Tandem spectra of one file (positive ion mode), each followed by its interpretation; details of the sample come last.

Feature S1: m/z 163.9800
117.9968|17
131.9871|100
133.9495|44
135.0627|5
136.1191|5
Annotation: Likely inorganic or metal-containing ion. This scan alone may not settle the call. Estimated probability 0.78. Eluted at 9.2 min.

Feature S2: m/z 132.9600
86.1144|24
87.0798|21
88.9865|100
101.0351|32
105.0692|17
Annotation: Likely inorganic or metal-containing ion. This scan alone may not settle the call. Estimated probability 0.78. Eluted at 9.2 min.

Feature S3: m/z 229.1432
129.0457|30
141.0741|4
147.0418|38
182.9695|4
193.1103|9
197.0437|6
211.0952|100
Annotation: Ion formula probably C12H21O4+. This scan alone may not settle the call. Some main peaks are unassigned, so the spectrum may be mixed. Eluted at 9.2 min.

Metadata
Organism or sample type: Homo sapiens
Acquired on: LTQ Orbitrap Velos (Thermo Scientific)
Material: maternal plasma
Study: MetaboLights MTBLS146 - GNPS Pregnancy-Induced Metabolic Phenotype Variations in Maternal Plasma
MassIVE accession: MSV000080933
